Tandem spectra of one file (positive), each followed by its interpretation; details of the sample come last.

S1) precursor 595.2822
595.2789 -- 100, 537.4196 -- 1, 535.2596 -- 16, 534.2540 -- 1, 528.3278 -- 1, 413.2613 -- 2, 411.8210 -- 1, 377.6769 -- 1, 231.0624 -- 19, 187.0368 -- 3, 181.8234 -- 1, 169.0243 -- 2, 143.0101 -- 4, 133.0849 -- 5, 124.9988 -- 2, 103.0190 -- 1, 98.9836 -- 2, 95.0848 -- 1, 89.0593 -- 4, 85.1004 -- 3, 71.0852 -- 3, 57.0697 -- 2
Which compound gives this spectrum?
Losses from the precursor: C2H4O2 to 535.2596. Low-mass fragments fit 169.0243 C6H5N2O4+, 89.0593 C4H9O2+, 85.1004 C6H13+, 71.0852 C5H11+, 57.0697 C4H9+. No formula scored well. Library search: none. Eluted at 642 s.

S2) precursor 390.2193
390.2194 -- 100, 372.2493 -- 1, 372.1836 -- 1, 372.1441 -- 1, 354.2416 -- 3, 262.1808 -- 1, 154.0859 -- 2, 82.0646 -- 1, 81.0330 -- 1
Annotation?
Tentative composition C23H33ClNO2+. This ion alone may not settle the call. Estimated probability 0.54. Eluted at 311 s.
Peak formulas, by exact mass: 390.2194: C23H33ClNO2+ precursor; 372.1836: C23H29ClO2+•; 354.2416: C23H32NO2+ (loss of HCl); 154.0859: C8H12NO2+; 82.0646: C5H8N+; 81.0330: C5H5O+

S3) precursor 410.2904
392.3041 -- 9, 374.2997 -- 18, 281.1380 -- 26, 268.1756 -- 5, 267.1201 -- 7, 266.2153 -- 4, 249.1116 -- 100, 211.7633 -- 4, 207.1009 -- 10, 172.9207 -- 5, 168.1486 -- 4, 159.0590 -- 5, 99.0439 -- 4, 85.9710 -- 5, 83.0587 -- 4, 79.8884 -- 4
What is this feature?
Tentative composition C23H40NO5+. A better scan would help confirm this. Eluted at 627 s.

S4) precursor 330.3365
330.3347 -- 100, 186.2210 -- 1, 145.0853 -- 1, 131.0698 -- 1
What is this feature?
Tentative composition C20H44NO2+. Eluted at 415 s.

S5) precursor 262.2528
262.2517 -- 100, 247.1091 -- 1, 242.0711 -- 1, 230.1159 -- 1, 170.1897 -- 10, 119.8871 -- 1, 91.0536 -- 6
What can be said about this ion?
The ion is C18H32N+. Class: Benzene and substituted derivatives. Estimated probability 0.99. Eluted at 447 s.
Peak formulas, by exact mass: 262.2517: C18H32N+ precursor; 170.1897: C11H24N+ (loss of C7H8); 91.0536: C7H7+
Candidates, with the chance of each: benzyl-dimethyl-nonylazanium, CCCCCCCCC[N+](C)(C)Cc1ccccc1 as [M]+ (0.20); N-benzyl-N-methyldecan-1-amine, CCCCCCCCCCN(C)Cc1ccccc1 as [M+H]+ (0.11); N,N-dimethyl-1-phenyldecan-2-amine, CCCCCCCCC(Cc1ccccc1)N(C)C as [M+H]+ (0.04); other (0.65)

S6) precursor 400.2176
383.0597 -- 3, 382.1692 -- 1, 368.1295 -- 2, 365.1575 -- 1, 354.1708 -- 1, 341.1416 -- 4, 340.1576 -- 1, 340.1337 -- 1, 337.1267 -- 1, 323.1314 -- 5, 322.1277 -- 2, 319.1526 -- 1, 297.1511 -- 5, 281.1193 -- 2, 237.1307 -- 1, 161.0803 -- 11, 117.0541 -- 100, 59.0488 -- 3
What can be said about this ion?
Likely formula C16H30O10 ([M+NH4]+, ion C16H34NO10+). Estimated probability 0.84. Eluted at 272 s.
Peak formulas, by exact mass: 341.1416: C13H25O10+ (loss of C3H9N); 323.1314: C13H23O9+ (loss of C3H11NO); 161.0803: C7H13O4+; 117.0541: C5H9O3+
Candidates for C16H30O10 [M+NH4]+, with the chance of each: COC(=O)COCCOCCOCCOCCOCCOCC(=O)OC (0.48); O=C(O)CCOCCOCCOCCOCCOCCOCCC(=O)O (0.19); other (0.33)

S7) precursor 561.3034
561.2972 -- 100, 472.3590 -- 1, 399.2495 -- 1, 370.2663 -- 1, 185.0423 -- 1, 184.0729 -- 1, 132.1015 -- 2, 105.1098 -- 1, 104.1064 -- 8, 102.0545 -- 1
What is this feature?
Losses from the precursor: C6H10O5 to 399.2495. Low-mass fragments fit 132.1015 C6H14NO2+, 104.1064 C5H14NO+, 102.0545 C4H8NO2+. No formula scored well. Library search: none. Eluted at 548 s.

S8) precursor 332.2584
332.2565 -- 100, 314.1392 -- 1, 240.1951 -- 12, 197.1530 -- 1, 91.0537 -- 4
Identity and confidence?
Likely formula C21H33NO2 ([M+H]+, ion C21H34NO2+). Estimated probability 0.84. Eluted at 304 s.
Peak formulas, by exact mass: 332.2565: C21H34NO2+ precursor; 240.1951: C14H26NO2+ (loss of C7H8); 197.1530: C12H21O2+; 91.0537: C7H7+
Candidates for C21H33NO2 [M+H]+, with the chance of each: benzyl 10-pyrrolidin-1-yldecanoate, O=C(CCCCCCCCCN1CCCC1)OCc1ccccc1 (0.05); 9-benzyl-7-heptyl-3-oxa-9-azabicyclo[3.3.1]nonan-7-ol, CCCCCCCC1(O)CC2COCC(C1)N2Cc1ccccc1 (0.04); CN1C(CCCCCCCCC(=O)O)CCC1Cc1ccccc1 (in silico) (0.04); other (0.87)

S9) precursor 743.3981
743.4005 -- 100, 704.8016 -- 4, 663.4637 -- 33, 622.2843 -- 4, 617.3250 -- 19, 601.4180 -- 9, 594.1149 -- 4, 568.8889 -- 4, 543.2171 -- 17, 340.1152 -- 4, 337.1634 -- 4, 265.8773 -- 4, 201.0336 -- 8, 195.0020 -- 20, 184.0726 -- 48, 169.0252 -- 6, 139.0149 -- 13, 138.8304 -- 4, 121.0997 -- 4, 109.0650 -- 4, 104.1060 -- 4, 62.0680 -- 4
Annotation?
Low-mass fragments fit 104.1060 C5H14NO+. No formula scored well. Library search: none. Eluted at 600 s.

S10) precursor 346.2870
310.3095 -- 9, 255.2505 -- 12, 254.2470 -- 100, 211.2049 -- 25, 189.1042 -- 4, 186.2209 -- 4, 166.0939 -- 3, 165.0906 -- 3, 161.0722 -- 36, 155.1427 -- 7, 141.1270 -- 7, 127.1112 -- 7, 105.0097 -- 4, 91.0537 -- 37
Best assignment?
Low-mass fragments fit 155.1427 C10H19O+, 141.1270 C9H17O+, 127.1112 C8H15O+, 91.0537 C7H7+. Formula candidates: C20H41ClNO+ (86% of fragment height). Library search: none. Eluted at 495 s.

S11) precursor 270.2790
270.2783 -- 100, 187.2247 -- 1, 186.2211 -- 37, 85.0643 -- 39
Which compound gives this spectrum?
Likely formula C17H35NO ([M+H]+, ion C17H36NO+). Estimated probability 0.83. Eluted at 423 s.
Peak formulas, by exact mass: 270.2783: C17H36NO+ precursor; 186.2211: C12H28N+ (loss of C5H8O); 85.0643: C5H9O+

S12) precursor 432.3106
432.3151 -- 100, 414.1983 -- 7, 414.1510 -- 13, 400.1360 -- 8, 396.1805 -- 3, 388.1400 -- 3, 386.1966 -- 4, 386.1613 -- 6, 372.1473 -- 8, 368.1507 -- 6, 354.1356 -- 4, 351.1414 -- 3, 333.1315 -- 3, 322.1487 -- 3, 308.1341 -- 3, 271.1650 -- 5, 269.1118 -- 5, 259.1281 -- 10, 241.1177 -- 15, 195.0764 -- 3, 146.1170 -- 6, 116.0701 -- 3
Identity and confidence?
Low-mass fragments fit 146.1170 C7H16NO2+, 116.0701 C5H10NO2+. No formula scored well. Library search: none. Eluted at 273 s.

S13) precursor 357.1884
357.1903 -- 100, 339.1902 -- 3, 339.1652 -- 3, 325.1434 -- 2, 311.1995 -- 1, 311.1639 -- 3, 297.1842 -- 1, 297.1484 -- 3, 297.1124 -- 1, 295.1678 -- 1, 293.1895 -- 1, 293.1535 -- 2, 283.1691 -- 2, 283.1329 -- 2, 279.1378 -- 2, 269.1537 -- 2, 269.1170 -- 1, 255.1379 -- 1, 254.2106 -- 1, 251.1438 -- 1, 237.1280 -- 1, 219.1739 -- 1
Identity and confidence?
No formula scored well. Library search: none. Eluted at 400 s.

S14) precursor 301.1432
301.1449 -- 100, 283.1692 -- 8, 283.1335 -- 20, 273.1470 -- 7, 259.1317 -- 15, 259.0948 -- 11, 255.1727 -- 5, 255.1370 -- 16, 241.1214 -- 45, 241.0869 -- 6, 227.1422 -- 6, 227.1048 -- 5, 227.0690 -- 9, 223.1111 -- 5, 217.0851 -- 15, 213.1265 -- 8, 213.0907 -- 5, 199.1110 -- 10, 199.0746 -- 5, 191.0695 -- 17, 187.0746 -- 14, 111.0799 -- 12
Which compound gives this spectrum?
Losses from the precursor: C2H2O to 259.1317, C3H6 to 259.0948, CH2O2 to 255.1370, C2H4O2 to 241.1214. Low-mass fragments fit 111.0799 C7H11O+. No formula scored well. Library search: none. Eluted at 365 s.

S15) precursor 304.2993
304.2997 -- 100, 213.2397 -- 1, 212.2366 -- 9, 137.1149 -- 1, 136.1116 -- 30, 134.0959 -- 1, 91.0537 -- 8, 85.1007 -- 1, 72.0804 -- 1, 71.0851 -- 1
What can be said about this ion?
Likely formula C21H38N ([M]+, ion C21H38N+). Estimated probability 0.89. Eluted at 512 s.
Peak formulas, by exact mass: 304.2997: C21H38N+ precursor; 212.2366: C14H30N+ (loss of C7H8); 136.1116: C9H14N+; 91.0537: C7H7+
Candidates for C21H38N [M]+, with the chance of each: Benzododecinium, CCCCCCCCCCCC[N+](C)(C)Cc1ccccc1 (0.30); benzyl-dodecan-2-yl-dimethylazanium, CCCCCCCCCCC(C)[N+](C)(C)Cc1ccccc1 (0.05); other (0.65)

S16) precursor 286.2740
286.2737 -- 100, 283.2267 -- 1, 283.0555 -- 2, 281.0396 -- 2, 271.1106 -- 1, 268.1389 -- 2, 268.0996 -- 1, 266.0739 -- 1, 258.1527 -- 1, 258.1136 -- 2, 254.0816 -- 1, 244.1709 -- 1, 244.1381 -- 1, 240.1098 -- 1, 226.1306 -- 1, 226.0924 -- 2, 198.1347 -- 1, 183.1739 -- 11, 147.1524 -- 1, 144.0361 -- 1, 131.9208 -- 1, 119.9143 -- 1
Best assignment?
The ion is C17H36NO2+. Eluted at 367 s.

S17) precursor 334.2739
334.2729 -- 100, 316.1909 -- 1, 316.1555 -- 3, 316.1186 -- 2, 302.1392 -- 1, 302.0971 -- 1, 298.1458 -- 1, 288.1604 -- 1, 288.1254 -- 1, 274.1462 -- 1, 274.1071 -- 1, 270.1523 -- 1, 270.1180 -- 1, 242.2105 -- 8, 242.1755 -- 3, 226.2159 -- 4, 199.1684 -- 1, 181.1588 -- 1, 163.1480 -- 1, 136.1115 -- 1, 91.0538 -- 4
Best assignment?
Likely formula C21H35NO2 ([M+H]+, ion C21H36NO2+). Estimated probability 0.72. Eluted at 290 s.
Peak formulas, by exact mass: 334.2729: C21H36NO2+ precursor; 242.2105: C14H28NO2+ (loss of C7H8); 226.2159: C14H28NO+; 199.1684: C12H23O2+; 181.1588: C12H21O+; 163.1480: C12H19+; 136.1115: C9H14N+; 91.0538: C7H7+
Candidates, with the chance of each: benzyl-(2-decoxy-2-oxoethyl)-dimethylazanium, CCCCCCCCCCOC(=O)C[N+](C)(C)Cc1ccccc1 as [M]+ (0.06); 1-heptyl-2,5-dimethyl-4-phenylmethoxypiperidin-3-ol, CCCCCCCN1CC(C)C(OCc2ccccc2)C(O)C1C as [M+H]+ (0.06); 1-heptyl-2,5-dimethyl-3-phenylmethoxypiperidin-4-ol, CCCCCCCN1CC(C)C(O)C(OCc2ccccc2)C1C as [M+H]+ (0.05); other (0.83)

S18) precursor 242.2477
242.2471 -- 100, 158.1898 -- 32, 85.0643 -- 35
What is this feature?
Likely formula C15H31NO ([M+H]+, ion C15H32NO+). Estimated probability 0.83. Eluted at 338 s.
Peak formulas, by exact mass: 242.2471: C15H32NO+ precursor; 158.1898: C10H24N+ (loss of C5H8O); 85.0643: C5H9O+

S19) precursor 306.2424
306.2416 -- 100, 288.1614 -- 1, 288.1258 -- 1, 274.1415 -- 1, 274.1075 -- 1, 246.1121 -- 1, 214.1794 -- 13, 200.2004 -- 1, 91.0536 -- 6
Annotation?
Likely formula C19H32NO2 ([M]+, ion C19H32NO2+). Estimated probability 0.84. Eluted at 352 s.
Peak formulas, by exact mass: 306.2416: C19H32NO2+ precursor; 214.1794: C12H24NO2+ (loss of C7H8); 200.2004: C12H26NO+; 91.0536: C7H7+
Candidates, with the chance of each: C[N+](C)(CCCCCCCCCC(=O)O)Cc1ccccc1 as [M]+ (in silico) (0.16); O=C(O)CCCCCCCCCCCNCc1ccccc1 as [M+H]+ (in silico) (0.03); other (0.81)

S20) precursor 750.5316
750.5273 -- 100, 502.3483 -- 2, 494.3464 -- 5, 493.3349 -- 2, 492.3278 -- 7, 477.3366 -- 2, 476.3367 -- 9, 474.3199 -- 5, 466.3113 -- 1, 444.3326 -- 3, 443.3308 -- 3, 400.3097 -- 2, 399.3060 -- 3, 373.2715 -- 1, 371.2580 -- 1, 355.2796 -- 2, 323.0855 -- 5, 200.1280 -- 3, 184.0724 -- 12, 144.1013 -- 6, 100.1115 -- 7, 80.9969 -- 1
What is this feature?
Low-mass fragments fit 144.1013 C7H14NO2+, 100.1115 C6H14N+. No formula scored well. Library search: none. Eluted at 616 s.

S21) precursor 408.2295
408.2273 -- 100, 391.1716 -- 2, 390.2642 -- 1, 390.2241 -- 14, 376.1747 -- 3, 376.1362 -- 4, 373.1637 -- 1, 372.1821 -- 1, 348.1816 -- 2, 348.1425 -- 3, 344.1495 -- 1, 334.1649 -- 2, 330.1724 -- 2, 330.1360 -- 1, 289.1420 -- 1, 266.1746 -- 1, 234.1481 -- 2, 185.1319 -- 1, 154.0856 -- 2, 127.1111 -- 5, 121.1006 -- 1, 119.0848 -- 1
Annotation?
Low-mass fragments fit 154.0856 C8H12NO2+, 127.1111 C8H15O+, 121.1006 C9H13+, 119.0848 C9H11+. No formula scored well. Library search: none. Eluted at 358 s.

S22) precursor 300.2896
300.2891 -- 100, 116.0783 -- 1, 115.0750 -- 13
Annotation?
The ion is C18H38NO2+. Estimated probability 1.00. Eluted at 449 s.
Peak formulas, by exact mass: 300.2891: C18H38NO2+ precursor; 115.0750: C6H11O2+

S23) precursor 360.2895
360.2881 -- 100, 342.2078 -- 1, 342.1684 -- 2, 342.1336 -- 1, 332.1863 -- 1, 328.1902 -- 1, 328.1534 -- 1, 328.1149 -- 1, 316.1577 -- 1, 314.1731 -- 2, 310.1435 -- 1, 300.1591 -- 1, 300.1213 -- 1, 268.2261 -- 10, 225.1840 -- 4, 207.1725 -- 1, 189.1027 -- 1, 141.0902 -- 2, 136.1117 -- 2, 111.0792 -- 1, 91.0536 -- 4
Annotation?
Formula candidates: C23H38NO2+ (40% of fragment height). If right, neutral C23H37NO2, [M+H]+. Under C23H38NO2+: assigned ions: 268.2261 C16H30NO2+, 225.1840 C14H25O2+, 207.1725 C14H23O+, 141.0902 C8H13O2+, 136.1117 C9H14N+, 111.0792 C7H11O+, 91.0536 C7H7+. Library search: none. Eluted at 375 s.

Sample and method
Source given for the study: environmental samples
Instrument: LTQ Orbitrap Elite
Setting: surf zone
Method: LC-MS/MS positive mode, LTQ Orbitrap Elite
Material: seawater or river water
Extract: PPL solid-phase extraction
Site: Imperial Beach
Latitude and longitude as deposited: 32.58 N, 117.13 W
Project: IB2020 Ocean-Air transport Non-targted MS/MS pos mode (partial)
